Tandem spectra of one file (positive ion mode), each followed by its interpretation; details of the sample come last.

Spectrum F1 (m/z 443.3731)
81.0700 ... 30 = C6H9+, 95.0858 ... 32 = C7H11+
101.0595 ... 33 = C5H9O2+, 111.0439 ... 42 = C6H7O2+
129.0545 ... 42 = C6H9O3+, 147.0650 ... 40 = C6H11O4+
277.2165 ... 57, 295.2263 ... 100
310.3099 ... 67, 362.2799 ... 53
Annotation: Best ion formula, uncertain: C26H51O5+. This ion alone may not settle the call. Confidence 0.76. It comes off at 11.5 min.

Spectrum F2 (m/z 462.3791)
81.0699 ... 14 = C6H9+, 83.0855 ... 13 = C6H11+
109.1012 ... 14 = C8H13+, 115.1119 ... 14 = C7H15O+
129.0546 ... 14 = C6H9O3+, 183.1379 ... 13 = C11H19O2+
199.1328 ... 100 = C11H19O3+, 215.1281 ... 31 = C11H19O4+
327.2530 ... 50, 447.3450 ... 11
Annotation: C25H52NO6+; most likely C25H48O6 as [M+NH4]+. No structure assigned. Likely class: Fatty Acyls. This scan alone may not settle the call. Confidence 0.85. It comes off at 11.5 min.

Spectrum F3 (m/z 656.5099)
81.0701 ... 54 = C6H9+, 95.0855 ... 71 = C7H11+
109.1012 ... 54 = C8H13+, 121.1012 ... 43 = C9H13+
125.0964 ... 47 = C8H13O+, 135.1167 ... 43 = C10H15+
175.1482 ... 40 = C13H19+, 357.3157 ... 100 = C25H41O+
385.3096 ... 64, 403.3219 ... 65
Annotation: Best ion formula, uncertain: C37H70NO8+. Confidence 0.57. It comes off at 11.5 min.

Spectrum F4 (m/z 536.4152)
81.0701 ... 20 = C6H9+, 95.0853 ... 16 = C7H11+
107.0857 ... 18 = C8H11+, 111.0441 ... 22 = C6H7O2+
119.0856 ... 17 = C9H11+, 131.1065 ... 18 = C7H15O2+
133.1011 ... 17 = C10H13+, 155.0703 ... 31 = C8H11O3+
187.0967 ... 100 = C9H15O4+, 305.1600 ... 19
Annotation: Best ion formula, uncertain: C28H58NO8+. This ion alone may not settle the call. Confidence 0.62. It comes off at 11.5 min.

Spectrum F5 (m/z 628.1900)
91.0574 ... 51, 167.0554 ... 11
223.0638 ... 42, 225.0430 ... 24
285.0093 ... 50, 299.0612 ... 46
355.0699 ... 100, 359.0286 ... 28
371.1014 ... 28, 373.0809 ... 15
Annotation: Reads as siloxane background ion. Confidence 0.95. It comes off at 11.5 min.

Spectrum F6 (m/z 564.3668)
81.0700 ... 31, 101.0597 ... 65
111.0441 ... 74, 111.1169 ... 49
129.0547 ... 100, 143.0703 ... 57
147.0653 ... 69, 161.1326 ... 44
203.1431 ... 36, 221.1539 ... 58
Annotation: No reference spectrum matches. Formula candidates: C28H55NO8P+ 0.58. Top candidate: [M+H]+ of C28H54NO8P. Assuming C28H55NO8P+: fragment formulas: 221.1539 C14H21O2+, 203.1431 C14H19O+, 161.1326 C12H17+, 147.0653 C6H11O4+, 143.0703 C7H11O3+, 129.0547 C6H9O3+, 111.1169 C8H15+, 111.0441 C6H7O2+, 101.0597 C5H9O2+, 81.0700 C6H9+. It comes off at 11.6 min.

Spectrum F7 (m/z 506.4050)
101.0597 ... 14 = C5H9O2+, 111.0441 ... 23 = C6H7O2+
115.1117 ... 17 = C7H15O+, 117.0912 ... 6 = C6H13O2+
129.0546 ... 20 = C6H9O3+, 147.0651 ... 12 = C6H11O4+
173.1537 ... 26 = C10H21O2+, 187.0967 ... 10 = C9H15O4+
299.2214 ... 100, 447.3473 ... 5
Annotation: C27H56NO7+; most likely C27H52O7 as [M+NH4]+. No structure assigned. This scan alone may not settle the call. Confidence 0.85. It comes off at 11.6 min.

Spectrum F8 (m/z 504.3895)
81.0699 ... 11 = C6H9+, 85.1012 ... 10 = C6H13+
95.0856 ... 11 = C7H11+, 111.1168 ... 100 = C8H15+
113.0961 ... 13 = C7H13O+, 141.1273 ... 14 = C9H17O+
199.1693 ... 29 = C12H23O2+, 277.2160 ... 35 = C18H29O2+
295.2268 ... 13, 309.2420 ... 47
Annotation: Best ion formula, uncertain: C27H54NO7+. This ion alone may not settle the call. Confidence 0.83. It comes off at 11.6 min.

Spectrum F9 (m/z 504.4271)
81.0700 ... 24 = C6H9+, 95.0856 ... 22 = C7H11+
97.1012 ... 21 = C7H13+, 109.1011 ... 22 = C8H13+
111.1170 ... 74 = C8H15+, 113.0962 ... 28 = C7H13O+
199.1692 ... 26 = C12H23O2+, 277.2161 ... 67 = C18H29O2+
295.2264 ... 42, 309.2416 ... 100
Annotation: Best ion formula, uncertain: C28H58NO6+. This scan alone may not settle the call. Confidence 0.51. It comes off at 11.7 min.

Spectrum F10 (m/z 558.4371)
95.0856 ... 40 = C7H11+, 101.0598 ... 42 = C5H9O2+
111.0441 ... 34 = C6H7O2+, 113.0962 ... 42 = C7H13O+
121.1011 ... 26 = C9H13+, 129.0547 ... 75 = C6H9O3+
147.0652 ... 85 = C6H11O4+, 155.1067 ... 100 = C9H15O2+
251.2007 ... 70 = C16H27O2+, 283.2272 ... 67 = C17H31O3+
Annotation: Best ion formula, uncertain: C31H60NO7+. This spectrum alone may not be enough to confirm it. Confidence 0.59. It comes off at 11.7 min.

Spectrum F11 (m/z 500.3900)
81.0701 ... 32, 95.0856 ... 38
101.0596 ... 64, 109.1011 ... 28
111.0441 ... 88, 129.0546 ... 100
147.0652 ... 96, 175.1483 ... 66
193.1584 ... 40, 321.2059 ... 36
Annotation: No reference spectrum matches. No confident formula. Small ions: 147.0652 C6H11O4+, 129.0546 C6H9O3+, 111.0441 C6H7O2+, 109.1011 C8H13+, 101.0596 C5H9O2+, 95.0856 C7H11+, 81.0701 C6H9+. It comes off at 11.7 min.

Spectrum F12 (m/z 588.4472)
97.1009 ... 31 = C7H13+, 101.0597 ... 59 = C5H9O2+
111.0441 ... 76 = C6H7O2+, 111.1169 ... 24 = C8H15+
125.0960 ... 39 = C8H13O+, 129.0546 ... 100 = C6H9O3+
147.0652 ... 92 = C6H11O4+, 161.0809 ... 22 = C7H13O4+
203.1275 ... 83 = C10H19O4+, 281.2104 ... 23 = C17H29O3+
Annotation: Best ion formula, uncertain: C32H62NO8+. Confidence 0.57. It comes off at 11.7 min.

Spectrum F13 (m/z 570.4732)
91.0578 ... 36, 95.0855 ... 34 = C7H11+
227.2006 ... 100 = C14H27O2+, 237.0799 ... 44
239.0775 ... 25, 299.0609 ... 43
300.0616 ... 26, 301.0590 ... 44
357.0686 ... 31, 357.3152 ... 24
Annotation: Best ion formula, uncertain: C33H64NO6+. Confidence 0.57. It comes off at 11.7 min.

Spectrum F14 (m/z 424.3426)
81.0700 ... 6 = C6H9+, 111.0442 ... 11 = C6H7O2+
137.0597 ... 63 = C8H9O2+, 147.1171 ... 6 = C11H15+
161.0969 ... 5 = C11H13O+, 203.1797 ... 9 = C15H23+
231.1745 ... 14 = C16H23O+, 249.1848 ... 18 = C16H25O2+
277.1795 ... 100, 295.1898 ... 48 = C17H27O4+
Annotation: Best ion formula, uncertain: C25H46NO4+. This ion alone may not settle the call. Confidence 0.80. It comes off at 11.7 min.

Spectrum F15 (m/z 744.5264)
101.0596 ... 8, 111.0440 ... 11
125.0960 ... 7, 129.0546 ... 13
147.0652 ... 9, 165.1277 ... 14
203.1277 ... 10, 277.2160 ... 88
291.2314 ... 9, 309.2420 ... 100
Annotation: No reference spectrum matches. Formula candidates: C40H74NO11+ 0.79. Assuming C40H74NO11+: assigned ions: 309.2420 C19H33O3+, 291.2314 C19H31O2+, 277.2160 C18H29O2+, 203.1277 C10H19O4+, 165.1277 C11H17O+, 147.0652 C6H11O4+, 129.0546 C6H9O3+, 125.0960 C8H13O+, 111.0440 C6H7O2+, 101.0596 C5H9O2+. It comes off at 11.8 min.

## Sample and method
Source given for the study: environmental samples
Instrument: Q Exactive
Extract: solid-phase extraction (PPL)
Material: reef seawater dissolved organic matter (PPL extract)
Setting: coral reef, Moorea
Title: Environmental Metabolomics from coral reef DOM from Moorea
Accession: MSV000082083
